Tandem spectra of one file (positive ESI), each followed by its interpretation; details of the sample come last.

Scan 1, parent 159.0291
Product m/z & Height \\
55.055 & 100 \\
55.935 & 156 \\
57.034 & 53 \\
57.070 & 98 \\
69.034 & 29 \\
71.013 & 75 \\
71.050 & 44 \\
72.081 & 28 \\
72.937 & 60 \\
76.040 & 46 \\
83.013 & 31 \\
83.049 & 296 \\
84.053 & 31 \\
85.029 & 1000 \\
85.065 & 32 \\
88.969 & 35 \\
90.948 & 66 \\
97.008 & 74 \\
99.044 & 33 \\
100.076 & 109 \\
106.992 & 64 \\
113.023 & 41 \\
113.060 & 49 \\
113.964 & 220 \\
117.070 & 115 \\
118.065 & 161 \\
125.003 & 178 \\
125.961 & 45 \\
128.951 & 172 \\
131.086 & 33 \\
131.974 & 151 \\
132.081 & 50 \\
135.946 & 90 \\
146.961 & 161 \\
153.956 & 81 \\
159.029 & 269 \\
Tentative composition C6H7O5+. The call may need more than this one scan. Observed at 9.0 min.

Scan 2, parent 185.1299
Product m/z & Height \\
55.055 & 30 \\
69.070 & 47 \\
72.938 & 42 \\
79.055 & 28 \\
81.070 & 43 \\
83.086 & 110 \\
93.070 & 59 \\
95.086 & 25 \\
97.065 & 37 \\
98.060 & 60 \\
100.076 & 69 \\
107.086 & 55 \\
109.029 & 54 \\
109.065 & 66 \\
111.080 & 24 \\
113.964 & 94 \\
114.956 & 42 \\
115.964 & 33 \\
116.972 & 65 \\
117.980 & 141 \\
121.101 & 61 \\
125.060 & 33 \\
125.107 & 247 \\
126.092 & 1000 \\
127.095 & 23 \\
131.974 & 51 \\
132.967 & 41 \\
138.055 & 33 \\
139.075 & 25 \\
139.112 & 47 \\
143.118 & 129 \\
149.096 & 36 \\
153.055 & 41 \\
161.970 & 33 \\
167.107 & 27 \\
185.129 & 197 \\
Likely formula C9H16N2O2 ([M+H]+, ion C9H17N2O2+). Observed at 8.9 min.
Possible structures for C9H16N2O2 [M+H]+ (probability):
- N-[3-(2-oxopyrrolidin-1-yl)propyl]acetamide, CC(=O)NCCCN1CCCC1=O 0.24
- something else 0.76
Peak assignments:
- 69.070 = C5H9+ (loss of C4H8N2O2)
- 81.070 = C6H9+ (loss of C3H8N2O2)
- 83.086 = C6H11+ (loss of C3H6N2O2)
- 93.070 = C7H9+ (loss of C2H8N2O2)
- 98.060 = C5H8NO+ (loss of C4H9NO)
- 100.076 = C5H10NO+ (loss of C4H7NO)
- 107.086 = C8H11+ (loss of CH6N2O2)
- 109.065 = C7H9O+ (loss of C2H8N2O)
- 125.107 = C7H13N2+ (loss of C2H4O2)
- 126.092 = C7H12NO+ (loss of C2H5NO)
- 143.118 = C7H15N2O+ (loss of C2H2O)
- 185.129 = precursor

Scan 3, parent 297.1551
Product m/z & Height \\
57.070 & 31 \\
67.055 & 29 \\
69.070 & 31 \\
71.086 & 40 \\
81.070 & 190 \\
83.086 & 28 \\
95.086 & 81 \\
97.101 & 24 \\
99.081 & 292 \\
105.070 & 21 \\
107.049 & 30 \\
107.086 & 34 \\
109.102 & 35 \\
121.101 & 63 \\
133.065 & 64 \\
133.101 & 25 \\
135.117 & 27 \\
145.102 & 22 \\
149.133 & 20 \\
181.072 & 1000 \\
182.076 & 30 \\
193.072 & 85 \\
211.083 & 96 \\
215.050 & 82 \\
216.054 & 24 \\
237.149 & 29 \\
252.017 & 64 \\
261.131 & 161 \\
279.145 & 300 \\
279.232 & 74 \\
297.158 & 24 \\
Likely formula C13H20N4O4 ([M+H]+, ion C13H21N4O4+). Class: Imidazopyrimidines. Observed at 8.9 min.
Possible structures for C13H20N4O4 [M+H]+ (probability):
- 1-(5,6-dihydroxyhexyl)-3,7-dimethylpurine-2,6-dione, Cn1cnc2c1c(=O)n(CCCCC(O)CO)c(=O)n2C 0.14
- 1-(4,5-dihydroxyhexyl)-3,7-dimethylpurine-2,6-dione, CC(O)C(O)CCCn1c(=O)c2c(ncn2C)n(C)c1=O 0.05
- something else 0.81
Peak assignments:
- 81.070 = C6H9+
- 95.086 = C7H11+
- 99.081 = C6H11O+ (loss of C7H10N4O3)
- 121.101 = C9H13+ (loss of C4H8N4O4)
- 133.065 = C9H9O+ (loss of C4H12N4O3)
- 181.072 = C7H9N4O2+ (loss of C6H12O2)
- 193.072 = C8H9N4O2+ (loss of C5H12O2)
- 211.083 = C8H11N4O3+ (loss of C5H10O)
- 279.145 = C13H19N4O3+ (loss of H2O)
- 297.158 = precursor

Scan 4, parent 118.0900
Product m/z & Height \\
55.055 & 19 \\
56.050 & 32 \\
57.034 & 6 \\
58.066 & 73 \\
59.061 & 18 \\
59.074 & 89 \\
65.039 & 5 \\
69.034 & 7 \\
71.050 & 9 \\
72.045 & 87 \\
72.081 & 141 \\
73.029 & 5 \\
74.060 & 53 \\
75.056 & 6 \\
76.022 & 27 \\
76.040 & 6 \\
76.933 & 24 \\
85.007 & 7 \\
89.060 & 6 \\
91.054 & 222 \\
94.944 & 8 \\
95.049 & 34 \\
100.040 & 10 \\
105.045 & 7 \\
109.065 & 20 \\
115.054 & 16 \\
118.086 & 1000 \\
No confident match or formula. Observed at 8.9 min.

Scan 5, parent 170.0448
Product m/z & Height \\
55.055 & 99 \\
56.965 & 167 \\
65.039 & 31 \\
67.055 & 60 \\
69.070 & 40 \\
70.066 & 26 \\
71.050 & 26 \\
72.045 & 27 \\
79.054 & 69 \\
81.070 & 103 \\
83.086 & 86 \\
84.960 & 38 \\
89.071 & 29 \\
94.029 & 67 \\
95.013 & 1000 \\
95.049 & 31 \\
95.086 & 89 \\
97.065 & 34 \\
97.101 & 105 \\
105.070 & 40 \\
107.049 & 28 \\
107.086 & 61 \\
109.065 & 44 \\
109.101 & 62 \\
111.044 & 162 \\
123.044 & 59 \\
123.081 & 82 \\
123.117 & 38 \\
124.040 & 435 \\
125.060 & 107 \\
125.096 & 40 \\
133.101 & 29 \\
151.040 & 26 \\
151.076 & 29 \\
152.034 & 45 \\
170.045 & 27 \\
Likely N-(2-furoyl)glycine, O=C(O)CNC(=O)c1ccco1 or a close isomer (C7H7NO4, [M+H]+). Observed at 8.9 min.
Possible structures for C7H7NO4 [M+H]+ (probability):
- N-(2-furoyl)glycine, O=C(O)CNC(=O)c1ccco1 0.50
- something else 0.50
Peak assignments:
- 55.055 = C4H7+ (loss of C3HNO4)
- 67.055 = C5H7+ (loss of C2HNO4)
- 79.054 = C6H7+ (loss of CHNO4)
- 94.029 = C5H4NO+ (loss of C2H4O3)
- 95.013 = C5H3O2+ (loss of C2H5NO2)
- 111.044 = C6H7O2+ (loss of CHNO2)
- 124.040 = C6H6NO2+ (loss of CH2O2)
- 152.034 = C7H6NO3+ (loss of H2O)
- 170.045 = precursor

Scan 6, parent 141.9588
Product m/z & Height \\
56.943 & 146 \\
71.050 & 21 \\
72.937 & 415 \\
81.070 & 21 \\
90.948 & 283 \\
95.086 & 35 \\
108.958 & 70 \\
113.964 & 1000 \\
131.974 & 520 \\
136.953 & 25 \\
Likely inorganic or metal-containing ion. Observed at 9.0 min.

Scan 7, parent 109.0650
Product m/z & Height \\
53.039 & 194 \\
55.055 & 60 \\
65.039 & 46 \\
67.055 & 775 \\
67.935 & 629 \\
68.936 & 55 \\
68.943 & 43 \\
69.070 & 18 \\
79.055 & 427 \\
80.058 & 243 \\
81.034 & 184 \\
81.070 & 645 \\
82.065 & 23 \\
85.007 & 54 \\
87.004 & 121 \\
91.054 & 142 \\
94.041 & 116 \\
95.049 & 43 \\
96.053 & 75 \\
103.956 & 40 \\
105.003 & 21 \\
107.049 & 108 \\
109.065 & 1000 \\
Likely formula C7H8O ([M+H]+, ion C7H9O+). Observed at 8.9 min.
Peak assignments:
- 53.039 = C4H5+ (loss of C3H4O)
- 55.055 = C4H7+ (loss of C3H2O)
- 65.039 = C5H5+ (loss of C2H4O)
- 67.055 = C5H7+ (loss of C2H2O)
- 79.055 = C6H7+ (loss of CH2O)
- 81.034 = C5H5O+ (loss of C2H4)
- 81.070 = C6H9+ (loss of CO)
- 91.054 = C7H7+ (loss of H2O)
- 94.041 = C6H6O+•
- 95.049 = C6H7O+ (loss of CH2)
- 109.065 = precursor

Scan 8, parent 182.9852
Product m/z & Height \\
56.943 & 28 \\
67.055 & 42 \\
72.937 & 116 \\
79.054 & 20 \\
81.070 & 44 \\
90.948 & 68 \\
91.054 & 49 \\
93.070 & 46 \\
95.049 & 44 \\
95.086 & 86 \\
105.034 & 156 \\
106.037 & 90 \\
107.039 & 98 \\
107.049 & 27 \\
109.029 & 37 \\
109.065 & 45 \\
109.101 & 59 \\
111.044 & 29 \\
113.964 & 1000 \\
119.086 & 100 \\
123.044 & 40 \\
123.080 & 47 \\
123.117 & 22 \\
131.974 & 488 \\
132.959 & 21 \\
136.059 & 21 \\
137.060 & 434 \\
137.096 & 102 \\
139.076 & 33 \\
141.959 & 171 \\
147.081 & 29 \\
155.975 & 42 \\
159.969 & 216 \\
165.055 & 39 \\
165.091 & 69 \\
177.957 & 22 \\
Probably not a sample metabolite as such: iron adduct ion, FeC5H7N2O2+. A better scan would help confirm this. Observed at 9.0 min.

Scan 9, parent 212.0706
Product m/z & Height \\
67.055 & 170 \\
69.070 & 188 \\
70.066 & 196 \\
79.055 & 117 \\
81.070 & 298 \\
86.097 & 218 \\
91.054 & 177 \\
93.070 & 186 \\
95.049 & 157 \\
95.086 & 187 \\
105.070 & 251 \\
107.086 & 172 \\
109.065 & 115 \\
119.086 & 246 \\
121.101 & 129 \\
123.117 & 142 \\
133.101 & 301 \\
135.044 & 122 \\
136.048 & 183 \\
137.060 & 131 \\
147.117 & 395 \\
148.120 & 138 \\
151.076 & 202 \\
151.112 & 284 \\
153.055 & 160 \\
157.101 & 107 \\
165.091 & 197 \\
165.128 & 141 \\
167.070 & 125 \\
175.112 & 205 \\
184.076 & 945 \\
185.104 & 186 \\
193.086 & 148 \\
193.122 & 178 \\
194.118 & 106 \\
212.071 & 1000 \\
Losses from the precursor: CO to 184.076. By mass alone: 151.076 C9H11O2+, 133.101 C10H13+, 91.054 C7H7+, 79.055 C6H7+, 70.066 C4H8N+, 69.070 C5H9+, 67.055 C5H7+. Observed at 8.9 min.

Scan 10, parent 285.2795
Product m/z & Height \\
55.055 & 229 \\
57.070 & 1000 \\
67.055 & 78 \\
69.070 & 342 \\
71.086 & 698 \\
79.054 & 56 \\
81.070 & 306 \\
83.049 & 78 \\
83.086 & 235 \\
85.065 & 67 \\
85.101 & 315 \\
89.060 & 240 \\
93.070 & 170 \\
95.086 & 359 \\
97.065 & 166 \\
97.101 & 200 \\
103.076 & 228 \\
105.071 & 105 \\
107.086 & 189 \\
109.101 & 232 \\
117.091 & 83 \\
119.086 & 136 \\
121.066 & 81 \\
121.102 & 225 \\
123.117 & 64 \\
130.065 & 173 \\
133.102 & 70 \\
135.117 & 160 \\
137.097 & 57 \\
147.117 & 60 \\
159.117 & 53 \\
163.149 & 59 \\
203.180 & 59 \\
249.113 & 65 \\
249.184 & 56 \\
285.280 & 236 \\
Likely stearic acid, CCCCCCCCCCCCCCCCCC(=O)O or a close isomer (C18H36O2, [M+H]+). Class: Fatty Acyls. Observed at 9.0 min.
Possible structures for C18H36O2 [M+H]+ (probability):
- stearic acid, CCCCCCCCCCCCCCCCCC(=O)O 0.25
- ethyl hexadecanoate, CCCCCCCCCCCCCCCC(=O)OCC 0.06
- something else 0.69
Peak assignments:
- 55.055 = C4H7+
- 57.070 = C4H9+
- 67.055 = C5H7+
- 69.070 = C5H9+
- 71.086 = C5H11+
- 79.054 = C6H7+
- 81.070 = C6H9+
- 83.049 = C5H7O+
- 83.086 = C6H11+
- 85.065 = C5H9O+
- 85.101 = C6H13+
- 93.070 = C7H9+ (loss of C11H28O2)
- 95.086 = C7H11+ (loss of C11H26O2)
- 97.065 = C6H9O+ (loss of C12H28O)
- 97.101 = C7H13+ (loss of C11H24O2)
- 103.076 = C5H11O2+ (loss of C13H26)
- 107.086 = C8H11+ (loss of C10H26O2)
- 109.101 = C8H13+ (loss of C10H24O2)
- 117.091 = C6H13O2+ (loss of C12H24)
- 121.102 = C9H13+ (loss of C9H24O2)
- 123.117 = C9H15+ (loss of C9H22O2)
- 135.117 = C10H15+ (loss of C8H22O2)
- 285.280 = precursor

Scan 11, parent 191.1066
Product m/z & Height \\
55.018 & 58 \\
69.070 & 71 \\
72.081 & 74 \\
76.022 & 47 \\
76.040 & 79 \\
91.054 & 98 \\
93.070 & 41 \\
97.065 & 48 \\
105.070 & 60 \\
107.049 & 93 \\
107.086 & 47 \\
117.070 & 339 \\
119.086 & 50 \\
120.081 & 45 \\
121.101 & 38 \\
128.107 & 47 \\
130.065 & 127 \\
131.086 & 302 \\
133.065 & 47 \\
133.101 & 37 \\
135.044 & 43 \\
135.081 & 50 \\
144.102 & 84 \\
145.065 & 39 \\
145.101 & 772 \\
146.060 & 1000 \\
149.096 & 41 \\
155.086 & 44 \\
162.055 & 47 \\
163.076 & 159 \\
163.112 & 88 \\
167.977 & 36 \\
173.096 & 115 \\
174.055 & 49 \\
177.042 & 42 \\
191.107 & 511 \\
The ion is C12H15O2+. Observed at 8.9 min.
Possible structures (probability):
- Ligustilide, CCCC=C1OC(=O)C2=C1CCC=C2 as [M+H]+ 0.08
- 2-[4-oxo-5-[(Z)-pent-2-enyl]cyclopent-2-en-1-yl]acetic acid, CCC=CCC1C(=O)C=CC1CC(=O)O as [M+H-H2O]+ 0.04
- something else 0.88
Peak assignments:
- 55.018 = C3H3O+ (loss of C9H12O)
- 69.070 = C5H9+ (loss of C7H6O2)
- 91.054 = C7H7+ (loss of C5H8O2)
- 93.070 = C7H9+ (loss of C5H6O2)
- 97.065 = C6H9O+ (loss of C6H6O)
- 105.070 = C8H9+ (loss of C4H6O2)
- 107.049 = C7H7O+ (loss of C5H8O)
- 107.086 = C8H11+ (loss of C4H4O2)
- 117.070 = C9H9+ (loss of C3H6O2)
- 119.086 = C9H11+ (loss of C3H4O2)
- 131.086 = C10H11+ (loss of C2H4O2)
- 133.065 = C9H9O+ (loss of C3H6O)
- 135.044 = C8H7O2+ (loss of C4H8)
- 135.081 = C9H11O+ (loss of C3H4O)
- 145.101 = C11H13+ (loss of CH2O2)
- 149.096 = C10H13O+ (loss of C2H2O)
- 155.086 = C12H11+ (loss of 2 H2O)
- 163.076 = C10H11O2+ (loss of C2H4)
- 163.112 = C11H15O+ (loss of CO)
- 173.096 = C12H13O+ (loss of H2O)
- 191.107 = precursor

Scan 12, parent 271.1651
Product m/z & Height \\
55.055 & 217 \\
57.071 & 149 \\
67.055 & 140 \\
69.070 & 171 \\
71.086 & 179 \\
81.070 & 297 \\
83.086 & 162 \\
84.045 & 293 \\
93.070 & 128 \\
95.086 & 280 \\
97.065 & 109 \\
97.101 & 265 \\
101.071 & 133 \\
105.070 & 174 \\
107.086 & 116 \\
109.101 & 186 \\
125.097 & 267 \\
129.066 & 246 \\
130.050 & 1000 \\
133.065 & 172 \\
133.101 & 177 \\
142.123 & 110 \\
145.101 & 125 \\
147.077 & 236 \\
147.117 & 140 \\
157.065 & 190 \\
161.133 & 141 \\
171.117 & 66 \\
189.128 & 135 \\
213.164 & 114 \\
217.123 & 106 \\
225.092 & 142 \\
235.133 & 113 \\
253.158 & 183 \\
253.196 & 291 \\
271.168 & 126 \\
Likely the lipid FA 8:1 amide of glutamine (C13H22N2O4, [M+H]+). Observed at 9.0 min.
Peak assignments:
- 55.055 = C4H7+
- 57.071 = C4H9+
- 67.055 = C5H7+
- 69.070 = C5H9+
- 71.086 = C5H11+
- 81.070 = C6H9+ (loss of C7H14N2O4)
- 83.086 = C6H11+ (loss of C7H12N2O4)
- 84.045 = C4H6NO+ (loss of C9H17NO3)
- 93.070 = C7H9+ (loss of C6H14N2O4)
- 95.086 = C7H11+ (loss of C6H12N2O4)
- 97.065 = C6H9O+ (loss of C7H14N2O3)
- 97.101 = C7H13+ (loss of C6H10N2O4)
- 101.071 = C4H9N2O+ (loss of C9H14O3)
- 105.070 = C8H9+ (loss of C5H14N2O4)
- 107.086 = C8H11+ (loss of C5H12N2O4)
- 109.101 = C8H13+ (loss of C5H10N2O4)
- 125.097 = C8H13O+ (loss of C5H10N2O3)
- 129.066 = C5H9N2O2+ (loss of C8H14O2)
- 130.050 = C5H8NO3+ (loss of C8H15NO)
- 133.065 = C9H9O+ (loss of C4H14N2O3)
- 133.101 = C10H13+ (loss of C3H10N2O4)
- 142.123 = C8H16NO+ (loss of C5H7NO3)
- 145.101 = C11H13+ (loss of C2H10N2O4)
- 147.077 = C5H11N2O3+ (loss of C8H12O)
- 147.117 = C11H15+ (loss of C2H8N2O4)
- 157.065 = C11H9O+ (loss of C2H14N2O3)
- 161.133 = C12H17+ (loss of CH6N2O4)
- 271.168 = precursor

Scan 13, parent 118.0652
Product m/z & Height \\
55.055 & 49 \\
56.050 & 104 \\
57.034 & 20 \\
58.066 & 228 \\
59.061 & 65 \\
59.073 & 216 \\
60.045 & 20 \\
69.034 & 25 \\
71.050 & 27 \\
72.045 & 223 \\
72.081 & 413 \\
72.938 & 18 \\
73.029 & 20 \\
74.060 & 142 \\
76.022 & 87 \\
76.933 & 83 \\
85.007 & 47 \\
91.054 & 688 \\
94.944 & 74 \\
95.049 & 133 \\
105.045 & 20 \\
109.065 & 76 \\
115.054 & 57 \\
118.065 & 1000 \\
The ion is C8H8N+. Observed at 8.9 min.

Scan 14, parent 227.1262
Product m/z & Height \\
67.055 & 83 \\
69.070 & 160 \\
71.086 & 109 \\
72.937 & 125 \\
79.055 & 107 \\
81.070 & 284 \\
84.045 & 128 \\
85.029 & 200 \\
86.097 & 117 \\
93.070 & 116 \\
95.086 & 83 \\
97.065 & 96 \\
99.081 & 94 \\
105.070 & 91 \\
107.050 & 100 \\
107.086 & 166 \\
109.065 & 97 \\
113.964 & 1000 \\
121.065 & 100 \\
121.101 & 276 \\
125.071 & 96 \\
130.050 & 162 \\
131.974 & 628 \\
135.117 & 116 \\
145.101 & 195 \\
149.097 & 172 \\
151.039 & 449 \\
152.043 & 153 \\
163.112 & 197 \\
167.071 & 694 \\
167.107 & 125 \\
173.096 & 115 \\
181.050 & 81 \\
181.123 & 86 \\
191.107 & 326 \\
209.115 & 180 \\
Losses from the precursor: H2O to 209.115. By mass alone: 163.112 C11H15O+, 121.101 C9H13+, 109.065 C7H9O+, 107.086 C8H11+, 105.070 C8H9+, 99.081 C6H11O+, 97.065 C6H9O+, 95.086 C7H11+, 93.070 C7H9+, 86.097 C5H12N+, 85.029 C4H5O2+, 81.070 C6H9+, 79.055 C6H7+, 71.086 C5H11+, 69.070 C5H9+. Observed at 8.9 min.

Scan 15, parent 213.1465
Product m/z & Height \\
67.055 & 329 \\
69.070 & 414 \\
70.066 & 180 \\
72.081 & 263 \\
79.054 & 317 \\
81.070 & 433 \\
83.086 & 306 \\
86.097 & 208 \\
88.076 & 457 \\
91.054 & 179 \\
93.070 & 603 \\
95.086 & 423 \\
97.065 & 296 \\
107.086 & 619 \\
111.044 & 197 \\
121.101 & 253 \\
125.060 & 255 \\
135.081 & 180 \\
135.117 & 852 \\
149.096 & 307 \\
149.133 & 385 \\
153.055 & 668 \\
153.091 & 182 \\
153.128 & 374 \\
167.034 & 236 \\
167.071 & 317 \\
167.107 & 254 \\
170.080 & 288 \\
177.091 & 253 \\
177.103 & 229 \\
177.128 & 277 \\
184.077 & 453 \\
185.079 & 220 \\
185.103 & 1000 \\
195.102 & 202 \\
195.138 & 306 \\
No confident match or formula. Observed at 8.8 min.

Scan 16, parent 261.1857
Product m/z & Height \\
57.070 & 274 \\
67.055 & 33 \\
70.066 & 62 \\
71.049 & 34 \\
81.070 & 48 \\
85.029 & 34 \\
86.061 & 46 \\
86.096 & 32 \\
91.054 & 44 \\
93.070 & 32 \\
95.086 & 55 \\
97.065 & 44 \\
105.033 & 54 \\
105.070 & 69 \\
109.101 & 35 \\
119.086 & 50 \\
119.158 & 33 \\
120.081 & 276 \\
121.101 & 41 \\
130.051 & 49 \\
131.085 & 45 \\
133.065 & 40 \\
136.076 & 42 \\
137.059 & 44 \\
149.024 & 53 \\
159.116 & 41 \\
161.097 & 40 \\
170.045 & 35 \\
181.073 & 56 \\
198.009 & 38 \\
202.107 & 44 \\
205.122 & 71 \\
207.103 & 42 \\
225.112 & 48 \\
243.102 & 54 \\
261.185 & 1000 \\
By mass alone: 131.085 C10H11+, 121.101 C9H13+, 119.086 C9H11+, 109.101 C8H13+, 105.070 C8H9+, 95.086 C7H11+, 93.070 C7H9+, 91.054 C7H7+, 86.096 C5H12N+, 85.029 C4H5O2+, 81.070 C6H9+, 71.049 C4H7O+, 70.066 C4H8N+, 67.055 C5H7+, 57.070 C4H9+. Observed at 8.9 min.

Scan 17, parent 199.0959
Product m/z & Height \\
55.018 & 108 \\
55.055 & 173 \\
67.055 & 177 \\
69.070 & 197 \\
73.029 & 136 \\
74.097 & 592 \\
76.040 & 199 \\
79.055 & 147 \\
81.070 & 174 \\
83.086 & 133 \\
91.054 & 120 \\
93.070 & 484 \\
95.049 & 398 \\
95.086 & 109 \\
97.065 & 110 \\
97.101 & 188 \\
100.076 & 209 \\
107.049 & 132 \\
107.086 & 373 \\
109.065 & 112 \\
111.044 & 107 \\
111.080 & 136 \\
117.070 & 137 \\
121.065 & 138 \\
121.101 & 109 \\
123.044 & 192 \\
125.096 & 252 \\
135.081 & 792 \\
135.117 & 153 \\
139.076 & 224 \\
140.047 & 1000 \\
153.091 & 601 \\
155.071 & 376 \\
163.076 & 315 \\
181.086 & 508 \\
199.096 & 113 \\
Likely formula C10H14O4 ([M+H]+, ion C10H15O4+). Observed at 8.9 min.
Peak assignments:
- 55.018 = C3H3O+ (loss of C7H12O3)
- 55.055 = C4H7+ (loss of C6H8O4)
- 67.055 = C5H7+ (loss of C5H8O4)
- 69.070 = C5H9+ (loss of C5H6O4)
- 73.029 = C3H5O2+ (loss of C7H10O2)
- 79.055 = C6H7+ (loss of C4H8O4)
- 81.070 = C6H9+ (loss of C4H6O4)
- 83.086 = C6H11+ (loss of C4H4O4)
- 91.054 = C7H7+ (loss of C3H8O4)
- 93.070 = C7H9+ (loss of C3H6O4)
- 95.049 = C6H7O+ (loss of C4H8O3)
- 95.086 = C7H11+ (loss of C3H4O4)
- 97.065 = C6H9O+ (loss of C4H6O3)
- 97.101 = C7H13+ (loss of C3H2O4)
- 107.049 = C7H7O+ (loss of C3H8O3)
- 107.086 = C8H11+ (loss of C2H4O4)
- 109.065 = C7H9O+ (loss of C3H6O3)
- 111.044 = C6H7O2+ (loss of C4H8O2)
- 111.080 = C7H11O+ (loss of C3H4O3)
- 117.070 = C9H9+ (loss of CH6O4)
- 121.065 = C8H9O+ (loss of C2H6O3)
- 121.101 = C9H13+ (loss of CH2O4)
- 123.044 = C7H7O2+ (loss of C3H8O2)
- 125.096 = C8H13O+ (loss of C2H2O3)
- 135.081 = C9H11O+ (loss of CH2O2 + H2O)
- 139.076 = C8H11O2+ (loss of C2H4O2)
- 140.047 = C7H8O3+•
- 153.091 = C9H13O2+ (loss of CH2O2)
- 155.071 = C8H11O3+ (loss of C2H4O)
- 163.076 = C10H11O2+ (loss of 2 H2O)
- 181.086 = C10H13O3+ (loss of H2O)
- 199.096 = precursor

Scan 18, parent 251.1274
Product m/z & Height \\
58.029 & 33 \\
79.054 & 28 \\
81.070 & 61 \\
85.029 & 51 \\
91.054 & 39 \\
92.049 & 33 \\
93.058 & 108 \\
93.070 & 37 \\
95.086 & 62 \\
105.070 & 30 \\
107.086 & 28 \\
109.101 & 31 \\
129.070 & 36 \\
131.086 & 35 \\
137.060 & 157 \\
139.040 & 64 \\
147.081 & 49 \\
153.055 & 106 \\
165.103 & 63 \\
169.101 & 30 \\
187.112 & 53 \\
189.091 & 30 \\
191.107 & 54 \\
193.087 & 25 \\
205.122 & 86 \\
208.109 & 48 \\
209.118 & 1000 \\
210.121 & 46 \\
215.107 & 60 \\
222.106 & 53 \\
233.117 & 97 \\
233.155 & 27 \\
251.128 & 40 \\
Probably not a sample metabolite as such: magnesium adduct ion, MgC14H17N3+. Observed at 9.0 min.

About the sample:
Source: Homo sapiens
Mass spectrometer: Q Exactive
Method: C18 positive ESI, Q Exactive
Extract: methanol
Clinical group: healthy
Material: urine
Data set: Amerindians UrbanizationGradient
Repository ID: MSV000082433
